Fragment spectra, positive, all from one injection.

spec = Spectrum(SpectrumId=1, PrecursorMz=375.2146, Z="1+", MZ=[69.070, 79.055, 81.070, 83.086, 85.065, 90.977, 93.070, 95.086, 97.065, 99.081, 105.034, 107.086, 109.101, 116.071, 119.086, 121.101, 123.081, 125.060, 125.096, 126.029, 127.076, 127.112, 133.101, 137.097, 141.091, 149.060, 149.096, 151.076, 155.107, 175.113, 193.050, 193.086, 236.942, 306.100, 357.204, 375.214], h=[6, 4, 8, 4, 6, 5, 7, 14, 8, 4, 10, 6, 9, 4, 6, 4, 4, 4, 7, 4, 5, 5, 6, 5, 58, 100, 5, 4, 7, 4, 9, 7, 4, 4, 9, 71], ann=["C5H9+", "", "C6H9+", "", "C5H9O+", "", "C7H9+", "C7H11+", "C6H9O+", "C6H11O+", "C7H5O+", "C8H11+", "C8H13+", "", "C9H11+", "", "C8H11O+", "C7H9O2+", "C8H13O+", "", "C7H11O2+", "C8H15O+", "C10H13+", "C9H13O+", "C8H13O2+", "C9H9O2+", "C10H13O+", "C9H11O2+", "C9H15O2+", "C12H15O+", "C10H9O4+", "C11H13O3+", "", "", "C20H30NaO4+", "C20H32NaO5+ precursor"])
-> Best ion formula, uncertain: C20H32NaO5+. Estimated probability 0.87. Elutes at 4.3 min.
Ranked candidates for C20H32O5 [M+Na]+: Thromboxane A2, CCCCCC(O)C=CC1OC2CC(O2)C1CC=CCCCC(=O)O, p=0.24; 15-keto Prostaglandin E1, CCCCCC(=O)C=CC1C(O)CC(=O)C1CCCCCCC(=O)O, p=0.04; something else, p=0.72

spec = Spectrum(SpectrumId=2, PrecursorMz=377.2306, Z="1+", MZ=[57.034, 67.055, 69.070, 79.891, 81.070, 85.065, 93.070, 95.086, 97.065, 99.044, 101.866, 107.086, 111.081, 139.037, 139.076, 193.925, 212.174, 235.816, 261.183, 303.844, 314.689, 358.281, 359.221, 377.230], h=[5, 10, 7, 5, 10, 6, 9, 14, 6, 7, 6, 10, 12, 29, 6, 6, 6, 7, 7, 7, 6, 12, 14, 100], ann=["C3H5O+", "C5H7+", "C5H9+", "", "C6H9+", "C5H9O+", "C7H9+", "C7H11+", "C6H9O+", "C5H7O2+", "", "C8H11+", "C7H11O+", "C5H8NaO3+", "C8H11O2+", "", "", "", "C15H26NaO2+", "", "", "", "C20H32NaO4+", "C20H34NaO5+ precursor"])
-> Likely formula C20H34O5 ([M+Na]+, ion C20H34NaO5+). Estimated probability 0.80. Elutes at 4.6 min.
Ranked candidates for C20H34O5 [M+Na]+: dinoprost, CCCCCC(O)C=CC1C(O)CC(O)C1CC=CCCCC(=O)O, p=0.12; PGD1, CCCCCC(O)C=CC1C(=O)CC(O)C1CCCCCCC(=O)O, p=0.06; 6-beta-Prostaglandin I1, CCCCCC(O)C=CC1C(O)CC2OC(CCCCC(=O)O)CC21, p=0.04; something else, p=0.78

spec = Spectrum(SpectrumId=3, PrecursorMz=356.2801, Z="1+", MZ=[60.893, 71.049, 81.070, 90.977, 91.891, 93.070, 95.086, 105.034, 107.086, 109.101, 111.081, 121.101, 130.969, 145.102, 147.044, 148.048, 149.060, 149.132, 150.063, 165.946, 191.070, 220.935, 221.119, 288.922, 309.258, 310.259, 313.703], h=[3, 4, 8, 28, 4, 5, 6, 6, 3, 4, 3, 4, 3, 8, 100, 5, 47, 4, 5, 3, 6, 13, 3, 8, 11, 5, 4], ann=["", "", "C6H9+", "", "", "C7H9+", "C7H11+", "C7H5O+", "", "", "", "", "", "C11H13+", "C9H7O2+", "", "C9H9O2+", "C11H17+", "", "", "", "", "", "", "", "", ""])
-> Best ion formula, uncertain: C20H38NO4+. Estimated probability 0.82. Elutes at 4.7 min.

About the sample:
Sample origin: Homo sapiens
Mass spectrometer: Q Exactive
Study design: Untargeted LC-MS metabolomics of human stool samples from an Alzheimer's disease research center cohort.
Sample metadata: material: stool
Title: U19 Stanford ADRC Samples
Repository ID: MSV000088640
